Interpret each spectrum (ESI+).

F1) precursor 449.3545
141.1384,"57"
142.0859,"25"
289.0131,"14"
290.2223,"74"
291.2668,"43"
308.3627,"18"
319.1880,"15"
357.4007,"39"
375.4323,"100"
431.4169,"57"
Fragments with one fitting formula: 142.0859 C7H12NO2+, 141.1384 C8H17N2+. No formula scored well. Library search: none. tR 2711 s.

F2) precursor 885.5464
265.0624,"4"
282.9482,"100" = C6H4O11P+
283.8304,"1"
441.2029,"2"
603.5184,"47" = C35H71O7+
604.5289,"1"
621.3870,"4"
625.5343,"61"
643.5369,"8"
867.6273,"2"
Tentatively the lipid PI 38:5 (C47H81O13P, [M+H]+). Another ion of the same compound would help confirm this. Estimated probability 0.59. tR 2743 s.

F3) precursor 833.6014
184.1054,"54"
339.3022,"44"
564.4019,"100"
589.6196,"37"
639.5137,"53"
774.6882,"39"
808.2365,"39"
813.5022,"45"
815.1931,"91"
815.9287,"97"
Tentative composition C44H86N2O10P+. Another ion of the same compound would help confirm this. tR 2745 s.

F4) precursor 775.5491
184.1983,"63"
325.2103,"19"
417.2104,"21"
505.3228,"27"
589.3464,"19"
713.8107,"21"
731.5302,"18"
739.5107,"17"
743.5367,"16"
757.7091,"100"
Tentative composition C42H80O10P+. Another ion of the same compound would help confirm this. tR 2747 s.

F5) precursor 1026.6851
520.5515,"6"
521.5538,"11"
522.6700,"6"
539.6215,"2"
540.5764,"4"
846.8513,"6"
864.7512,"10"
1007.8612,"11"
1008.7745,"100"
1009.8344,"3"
Tentative composition C52H98NO18+. The selected precursor is its M+2 isotope peak. tR 2763 s.

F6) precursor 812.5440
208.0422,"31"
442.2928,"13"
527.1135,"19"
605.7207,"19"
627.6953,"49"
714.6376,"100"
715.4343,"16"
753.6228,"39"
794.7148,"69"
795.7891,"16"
Tentative composition C44H79NO10P+. Some main peaks are unassigned, so the spectrum may be mixed. tR 2871 s.

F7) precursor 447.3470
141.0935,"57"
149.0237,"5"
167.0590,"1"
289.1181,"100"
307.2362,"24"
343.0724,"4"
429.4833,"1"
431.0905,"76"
Tentative composition C28H47O4+. Some main peaks are unassigned, so the spectrum may be mixed. tR 2880 s.

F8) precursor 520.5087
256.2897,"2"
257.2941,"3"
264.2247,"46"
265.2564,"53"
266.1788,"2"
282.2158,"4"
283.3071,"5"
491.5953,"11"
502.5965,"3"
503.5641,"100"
Tentative composition C34H66NO2+. Some main peaks are unassigned, so the spectrum may be mixed. tR 2882 s.

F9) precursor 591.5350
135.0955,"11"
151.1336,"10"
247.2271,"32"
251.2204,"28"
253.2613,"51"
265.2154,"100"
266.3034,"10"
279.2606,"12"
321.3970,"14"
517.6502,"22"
The ion is C38H71O4+. tR 2882 s.

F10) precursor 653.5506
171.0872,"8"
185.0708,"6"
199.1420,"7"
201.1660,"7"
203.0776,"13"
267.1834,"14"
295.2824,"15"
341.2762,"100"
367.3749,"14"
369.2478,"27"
The ion is C43H73O4+. This scan alone may not settle the call. Some main peaks are unassigned, so the spectrum may be mixed. tR 2929 s.

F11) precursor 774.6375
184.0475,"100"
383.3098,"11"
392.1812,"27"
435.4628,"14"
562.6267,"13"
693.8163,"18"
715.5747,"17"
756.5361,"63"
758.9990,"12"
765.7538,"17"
Tentative composition C44H89NO7P+. Some main peaks are unassigned, so the spectrum may be mixed. tR 2956 s.

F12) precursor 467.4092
95.0857,"19" = C7H11+
97.1013,"3" = C7H13+
109.1012,"7" = C8H13+
111.1168,"1" = C8H15+
123.1169,"4" = C9H15+
137.1325,"9" = C10H17+
155.1430,"22" = C10H19O+
221.2262,"2" = C16H29+
239.2366,"9" = C16H31O+
467.4091,"100" = precursor
Tentative composition C29H55O4+. tR 2966 s.

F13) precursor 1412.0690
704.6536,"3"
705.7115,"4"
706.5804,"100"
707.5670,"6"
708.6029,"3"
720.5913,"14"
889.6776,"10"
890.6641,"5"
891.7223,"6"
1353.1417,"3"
Tentative composition C76H153N2O16P2+. Another ion of the same compound would help confirm this. Some main peaks are unassigned, so the spectrum may be mixed. tR 2968 s.

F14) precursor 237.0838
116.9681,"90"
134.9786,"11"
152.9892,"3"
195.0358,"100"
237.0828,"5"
Reads as calcium adduct ion (CaC8H21O3S+). Estimated probability 0.93. tR 3034 s.

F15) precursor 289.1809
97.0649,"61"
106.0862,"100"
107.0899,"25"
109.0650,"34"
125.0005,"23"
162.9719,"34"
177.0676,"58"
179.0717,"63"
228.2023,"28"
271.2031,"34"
Fragments with one fitting formula: 109.0650 C7H9O+, 97.0649 C6H9O+. No formula scored well. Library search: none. tR 3037 s.

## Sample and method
Source: Homo sapiens
MS platform: LTQ Orbitrap Velos
Study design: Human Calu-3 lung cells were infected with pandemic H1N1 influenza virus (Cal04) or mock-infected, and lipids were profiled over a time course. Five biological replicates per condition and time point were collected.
Run details: extract: MPLEx chloroform/methanol, organic phase (lipids); method: lipidomics LC-MS/MS, positive mode, C18 column, LTQ Orbitrap Velos; material: cultured lung cells, lipid extract; time: 36 h; treatment: mock infection; strain: Calu-3
Study: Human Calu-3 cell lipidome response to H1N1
